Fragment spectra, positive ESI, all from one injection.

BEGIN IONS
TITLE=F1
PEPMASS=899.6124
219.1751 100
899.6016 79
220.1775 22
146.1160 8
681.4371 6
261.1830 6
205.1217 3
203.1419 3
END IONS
Tentative composition C56H83O9+. Retention 11.9 min.
Ranked candidates for C56H84O10 [M+H-H2O]+: CC(C)(C)c1cc(CCC(=O)OCC(CO)(COC(=O)CCc2cc(C(C)(C)C)c(O)c(C(C)(C)C)c2)COC(=O)CCc2cc(C(C)(C)C)c(O)c(C(C)(C)C)c2)cc(C(C)(C)C)c1O 0.32; something else 0.68
Peak assignments: m/z 219.1751 C15H23O+; m/z 261.1830 C17H25O2+; m/z 681.4371 C41H61O8+; m/z 899.6016 C56H83O9+ precursor

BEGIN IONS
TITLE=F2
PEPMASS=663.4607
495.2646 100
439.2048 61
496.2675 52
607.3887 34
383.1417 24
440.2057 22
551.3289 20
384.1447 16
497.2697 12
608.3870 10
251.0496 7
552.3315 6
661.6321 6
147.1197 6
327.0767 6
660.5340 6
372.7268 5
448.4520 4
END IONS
Likely Tris(2,4-di-tert-butylphenyl)phosphate, CC(C)(C)c1ccc(OP(=O)(Oc2ccc(C(C)(C)C)cc2C(C)(C)C)Oc2ccc(C(C)(C)C)cc2C(C)(C)C)c(C(C)(C)C)c1 (C42H63O4P, [M+H]+). Likely class: Organic phosphoric acids and derivatives. Retention 14.0 min.
Ranked candidates for C42H63O4P [M+H]+: Tris(2,4-di-tert-butylphenyl)phosphate, CC(C)(C)c1ccc(OP(=O)(Oc2ccc(C(C)(C)C)cc2C(C)(C)C)Oc2ccc(C(C)(C)C)cc2C(C)(C)C)c(C(C)(C)C)c1 0.74; something else 0.26
Peak assignments: m/z 383.1417 C22H24O4P+; m/z 439.2048 C26H32O4P+; m/z 495.2646 C30H40O4P+; m/z 551.3289 C34H48O4P+; m/z 607.3887 C38H56O4P+ loss of C4H8

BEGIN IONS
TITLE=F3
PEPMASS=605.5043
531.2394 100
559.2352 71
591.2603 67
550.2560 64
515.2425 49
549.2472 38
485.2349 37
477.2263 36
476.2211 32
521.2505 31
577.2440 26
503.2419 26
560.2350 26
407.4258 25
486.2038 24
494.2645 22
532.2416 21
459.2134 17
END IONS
Tentative composition C34H69O8+. This scan alone may not settle the call. Some main peaks are unassigned, so the spectrum may be mixed. Retention 9.7 min.

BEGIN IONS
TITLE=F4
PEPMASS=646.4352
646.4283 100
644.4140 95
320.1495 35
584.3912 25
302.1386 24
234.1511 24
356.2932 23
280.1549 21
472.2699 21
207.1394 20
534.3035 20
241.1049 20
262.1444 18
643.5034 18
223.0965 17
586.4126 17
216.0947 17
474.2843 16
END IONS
Tentative composition C35H61NNaO8+. This scan alone may not settle the call. Retention 11.1 min.
Peak assignments: m/z 207.1394 C13H19O2+; m/z 234.1511 C14H20NO2+; m/z 472.2699 C25H39NNaO6+; m/z 474.2843 C25H41NNaO6+; m/z 534.3035 C27H45NNaO8+; m/z 646.4283 C35H61NNaO8+ precursor

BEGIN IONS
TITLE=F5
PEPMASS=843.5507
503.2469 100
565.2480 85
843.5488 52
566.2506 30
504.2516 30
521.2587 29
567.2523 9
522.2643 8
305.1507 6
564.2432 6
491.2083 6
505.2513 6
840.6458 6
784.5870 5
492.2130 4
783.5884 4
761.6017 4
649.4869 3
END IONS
Tentative composition C53H71N4O5+. Likely class: Tetrapyrroles and derivatives. This scan alone may not settle the call. Retention 13.3 min.
Ranked candidates for C53H70N4O5 [M+H]+: Aristophyll-C, C=Cc1c(C)c2cc3nc(c4c5[nH]c(cc6nc(cc1[nH]2)C(C)=C6CC)c(C)c5C(=O)OC4=O)C(CCC(=O)OCC=C(C)CCCC(C)CCCC(C)CCCC(C)C)C3C 0.25; C=CC1=C(C)c2cc3[nH]c(c4c5[nH]c(cc6nc(cc1n2)C(C)=C6CC)c(C)c5C(=O)OC4=O)C(CCC(=O)OCC(C)=CCCC(C)CCCC(C)CCCC(C)CC)C3C 0.03; something else 0.72
Peak assignments: m/z 491.2083 C30H27N4O3+; m/z 492.2130 C32H30NO4+; m/z 503.2469 C32H31N4O2+; m/z 521.2587 C32H33N4O3+; m/z 564.2432 C34H34N3O5+; m/z 565.2480 C33H33N4O5+; m/z 843.5488 C53H71N4O5+ precursor

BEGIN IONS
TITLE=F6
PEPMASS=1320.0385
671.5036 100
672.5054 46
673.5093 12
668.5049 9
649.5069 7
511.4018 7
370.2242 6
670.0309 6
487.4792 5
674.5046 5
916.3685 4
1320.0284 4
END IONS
Tentative composition C72H144NaO18+. Another ion of the same compound would help confirm this. Some main peaks are unassigned, so the spectrum may be mixed. Retention 9.2 min.

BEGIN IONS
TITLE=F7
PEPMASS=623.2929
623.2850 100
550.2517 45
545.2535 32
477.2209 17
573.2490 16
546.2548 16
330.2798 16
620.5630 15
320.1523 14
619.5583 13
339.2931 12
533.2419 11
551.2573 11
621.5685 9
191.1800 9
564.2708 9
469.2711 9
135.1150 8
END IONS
Ion C36H39N4O6+, likely [M+H]+ of C36H38N4O6; structure open. This scan alone may not settle the call. Retention 10.6 min.
Peak assignments: m/z 135.1150 C10H15+; m/z 191.1800 C14H23+; m/z 477.2209 C31H29N2O3+; m/z 545.2535 C34H33N4O3+ loss of C2H6O3; m/z 573.2490 C35H33N4O4+ loss of CH6O2; m/z 623.2850 C36H39N4O6+ precursor

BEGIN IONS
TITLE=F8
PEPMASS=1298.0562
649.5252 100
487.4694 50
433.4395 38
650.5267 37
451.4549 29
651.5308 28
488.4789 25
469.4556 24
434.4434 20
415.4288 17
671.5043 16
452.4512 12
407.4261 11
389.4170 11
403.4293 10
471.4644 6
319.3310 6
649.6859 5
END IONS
Tentative composition C72H145O18+. Another ion of the same compound would help confirm this. Some main peaks are unassigned, so the spectrum may be mixed. Retention 9.2 min.

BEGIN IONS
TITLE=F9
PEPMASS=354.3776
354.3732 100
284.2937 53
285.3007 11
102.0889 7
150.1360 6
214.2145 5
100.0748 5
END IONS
Ion C23H48NO+, likely [M+H]+ of C23H47NO; structure open. Likely class: Fatty Acyls. Retention 11.9 min.
Ranked candidates for C23H47NO [M+H]+: amylamine-C18:0, CCCCCCCCCCCCCCCCCC(=O)NCCCCC 0.30; N-(3-methylbutyl)octadecanamide, CCCCCCCCCCCCCCCCCC(=O)NCCC(C)C 0.14; CCCCCNC(=O)CCCCCCCCCCCCCCC(C)C (in silico) 0.05; CCCCCCCCCCCCCCCCCC(=O)NCC(C)CC (in silico) 0.04; something else 0.47
Peak assignments: m/z 100.0748 C5H10NO+; m/z 214.2145 C13H28NO+; m/z 284.2937 C18H38NO+ loss of C5H10; m/z 354.3732 C23H48NO+ precursor

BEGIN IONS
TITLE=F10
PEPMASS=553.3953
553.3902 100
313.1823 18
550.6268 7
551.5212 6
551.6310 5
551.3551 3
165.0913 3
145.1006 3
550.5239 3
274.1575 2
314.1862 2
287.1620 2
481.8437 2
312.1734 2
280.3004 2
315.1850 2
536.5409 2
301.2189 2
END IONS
Composition C30H58NaO5S+; not identified further. Another ion of the same compound would help confirm this. Retention 12.7 min.

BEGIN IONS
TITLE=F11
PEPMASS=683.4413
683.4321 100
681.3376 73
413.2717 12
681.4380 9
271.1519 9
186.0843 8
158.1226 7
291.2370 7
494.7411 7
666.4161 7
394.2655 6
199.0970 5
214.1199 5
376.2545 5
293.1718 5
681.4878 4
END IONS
Tentative composition C35H64NaO11+. Another ion of the same compound would help confirm this. Retention 7.9 min.

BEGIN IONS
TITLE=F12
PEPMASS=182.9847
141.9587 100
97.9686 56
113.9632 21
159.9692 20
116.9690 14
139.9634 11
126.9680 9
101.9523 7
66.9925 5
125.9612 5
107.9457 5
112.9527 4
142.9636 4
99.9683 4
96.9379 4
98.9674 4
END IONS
Likely inorganic or metal-containing ion. Retention 14.5 min.

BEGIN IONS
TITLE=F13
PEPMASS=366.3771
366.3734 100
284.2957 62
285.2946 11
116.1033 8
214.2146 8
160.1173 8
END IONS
[M+H]+ of C24H47NO; probably N-cyclohexyloctadecanamide, CCCCCCCCCCCCCCCCCC(=O)NC1CCCCC1 or a near isomer. This scan alone may not settle the call. Retention 12.1 min.
Ranked candidates for C24H47NO [M+H]+: N-cyclohexyloctadecanamide, CCCCCCCCCCCCCCCCCC(=O)NC1CCCCC1 0.73; something else 0.27
Peak assignments: m/z 214.2146 C13H28NO+; m/z 284.2957 C18H38NO+ loss of C6H10; m/z 366.3734 C24H48NO+ precursor

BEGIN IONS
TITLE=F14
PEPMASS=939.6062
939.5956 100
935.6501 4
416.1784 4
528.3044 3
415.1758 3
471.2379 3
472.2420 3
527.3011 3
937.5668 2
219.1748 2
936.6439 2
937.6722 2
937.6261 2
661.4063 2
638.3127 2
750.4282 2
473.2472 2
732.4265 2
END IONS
Tentative composition C56H84NaO10+. This scan alone may not settle the call. Retention 11.9 min.
Ranked candidates for C56H84O10 [M+Na]+: CC(C)(C)c1cc(CCC(=O)OCC(CO)(COC(=O)CCc2cc(C(C)(C)C)c(O)c(C(C)(C)C)c2)COC(=O)CCc2cc(C(C)(C)C)c(O)c(C(C)(C)C)c2)cc(C(C)(C)C)c1O 0.27; COCC(COC(=O)CCc1cc(C(C)C)c(O)c(C(C)(C)C)c1)(COC(=O)CCc1cc(C(C)(C)C)c(O)c(C(C)(C)C)c1)COC(=O)CCc1cc(C(C)(C)C)c(O)c(C(C)(C)C)c1 0.05; something else 0.68
Peak assignments: m/z 219.1748 C15H23O+; m/z 939.5956 C56H84NaO10+ precursor

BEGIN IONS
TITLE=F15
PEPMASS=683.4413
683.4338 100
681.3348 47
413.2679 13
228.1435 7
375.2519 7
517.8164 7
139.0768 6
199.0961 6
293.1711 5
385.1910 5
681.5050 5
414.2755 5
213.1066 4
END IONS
Tentative composition C35H64NaO11+. Another ion of the same compound would help confirm this. Retention 7.9 min.

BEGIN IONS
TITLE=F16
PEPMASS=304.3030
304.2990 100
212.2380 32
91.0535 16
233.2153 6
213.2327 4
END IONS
Tentative composition C21H38N+. Likely class: Benzene and substituted derivatives. Retention 13.8 min.
Peak assignments: m/z 91.0535 C7H7+; m/z 212.2380 C14H30N+ loss of C7H8; m/z 304.2990 C21H38N+ precursor

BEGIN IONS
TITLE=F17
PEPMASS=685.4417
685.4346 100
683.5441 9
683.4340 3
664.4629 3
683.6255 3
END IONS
Tentative composition C42H63NaO4P+. Another ion of the same compound would help confirm this. Retention 14.0 min.

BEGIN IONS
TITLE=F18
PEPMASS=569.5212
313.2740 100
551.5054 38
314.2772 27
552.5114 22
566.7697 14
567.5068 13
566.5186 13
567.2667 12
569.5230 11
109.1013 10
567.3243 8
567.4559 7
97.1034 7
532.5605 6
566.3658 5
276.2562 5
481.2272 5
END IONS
Tentative composition C35H69O5+. Retention 10.2 min.
Peak assignments: m/z 109.1013 C8H13+; m/z 313.2740 C19H37O3+; m/z 551.5054 C35H67O4+ loss of H2O

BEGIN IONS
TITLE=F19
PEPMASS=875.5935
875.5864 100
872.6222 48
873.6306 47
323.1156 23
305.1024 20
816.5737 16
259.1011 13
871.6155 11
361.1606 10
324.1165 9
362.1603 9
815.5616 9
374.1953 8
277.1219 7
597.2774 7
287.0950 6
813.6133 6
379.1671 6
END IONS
Tentative composition C48H84NaO12+. Retention 13.4 min.
Peak assignments: m/z 259.1011 C8H19O9+; m/z 287.0950 C9H19O10+; m/z 323.1156 C16H19O7+; m/z 815.5616 C46H80NaO10+ loss of C2H4O2; m/z 875.5864 C48H84NaO12+ precursor

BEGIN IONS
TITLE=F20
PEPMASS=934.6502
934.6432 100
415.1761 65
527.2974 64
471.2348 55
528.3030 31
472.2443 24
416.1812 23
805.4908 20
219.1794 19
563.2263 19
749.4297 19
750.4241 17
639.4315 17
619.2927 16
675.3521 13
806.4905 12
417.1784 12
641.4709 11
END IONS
Tentative composition C56H88NO10+. Another ion of the same compound would help confirm this. Retention 11.9 min.
Peak assignments: m/z 415.1761 C23H27O7+; m/z 472.2443 C30H34NO4+; m/z 527.2974 C31H43O7+; m/z 639.4315 C39H59O7+; m/z 641.4709 C40H65O6+; m/z 749.4297 C44H61O10+; m/z 750.4241 C43H60NO10+; m/z 805.4908 C48H69O10+; m/z 806.4905 C47H68NO10+; m/z 934.6432 C56H88NO10+ precursor

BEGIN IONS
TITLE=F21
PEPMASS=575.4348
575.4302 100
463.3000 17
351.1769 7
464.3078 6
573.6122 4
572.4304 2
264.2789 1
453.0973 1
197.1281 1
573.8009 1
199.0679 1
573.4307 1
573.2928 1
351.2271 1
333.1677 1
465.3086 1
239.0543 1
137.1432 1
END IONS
Ion C33H60NaO6+, likely [M+Na]+ of C33H60O6; structure open. Retention 13.2 min.
Ranked candidates for C33H60O6 [M+Na]+: tris(2-ethylhexyl) cyclohexane-1,2,4-tricarboxylate, CCCCC(CC)COC(=O)C1CCC(C(=O)OCC(CC)CCCC)C(C(=O)OCC(CC)CCCC)C1 0.18; tris(2-ethylhexyl) cyclohexane-1,3,5-tricarboxylate, CCCCC(CC)COC(=O)C1CC(C(=O)OCC(CC)CCCC)CC(C(=O)OCC(CC)CCCC)C1 0.10; tris(2-ethylhexyl) cyclohexane-1,2,3-tricarboxylate, CCCCC(CC)COC(=O)C1CCCC(C(=O)OCC(CC)CCCC)C1C(=O)OCC(CC)CCCC 0.04; tris(6-methylheptyl) cyclohexane-1,2,4-tricarboxylate, CC(C)CCCCCOC(=O)C1CCC(C(=O)OCCCCCC(C)C)C(C(=O)OCCCCCC(C)C)C1 0.03; something else 0.65
Peak assignments: m/z 333.1677 C17H26NaO5+; m/z 351.1769 C17H28NaO6+; m/z 463.3000 C25H44NaO6+; m/z 575.4302 C33H60NaO6+ precursor

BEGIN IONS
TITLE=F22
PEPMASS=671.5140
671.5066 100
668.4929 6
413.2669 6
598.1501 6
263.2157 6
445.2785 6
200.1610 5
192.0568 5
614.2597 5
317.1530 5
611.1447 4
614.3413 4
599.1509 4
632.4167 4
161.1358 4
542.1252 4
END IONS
Composition C36H72NaO9+; not identified further. Another ion of the same compound would help confirm this. Retention 9.1 min.

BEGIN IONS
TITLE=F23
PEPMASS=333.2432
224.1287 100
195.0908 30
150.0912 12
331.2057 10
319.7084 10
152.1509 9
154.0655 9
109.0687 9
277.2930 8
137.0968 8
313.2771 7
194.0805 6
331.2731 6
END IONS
Tentative composition C21H33O3+. This scan alone may not settle the call. Some main peaks are unassigned, so the spectrum may be mixed. Retention 9.2 min.

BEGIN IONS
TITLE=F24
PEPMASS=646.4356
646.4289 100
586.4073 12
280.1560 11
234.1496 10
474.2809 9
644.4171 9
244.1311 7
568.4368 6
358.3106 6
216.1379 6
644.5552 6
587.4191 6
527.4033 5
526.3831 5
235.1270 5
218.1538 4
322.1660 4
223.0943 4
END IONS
Tentative composition C35H61NNaO8+. This scan alone may not settle the call. Retention 11.2 min.
Peak assignments: m/z 234.1496 C14H20NO2+; m/z 280.1560 C15H22NO4+; m/z 474.2809 C25H41NNaO6+; m/z 527.4033 C32H56NaO4+; m/z 568.4368 C34H59NNaO4+ loss of CH2O4; m/z 586.4073 C33H57NNaO6+ loss of C2H4O2; m/z 646.4289 C35H61NNaO8+ precursor

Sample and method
Source: Cyanobacteria
Acquired on: maXis
Preparation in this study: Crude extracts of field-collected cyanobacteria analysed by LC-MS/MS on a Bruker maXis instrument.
Method: maXis LC-MS/MS
Material: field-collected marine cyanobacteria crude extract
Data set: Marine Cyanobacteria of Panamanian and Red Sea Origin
Keywords: cyanobacteria
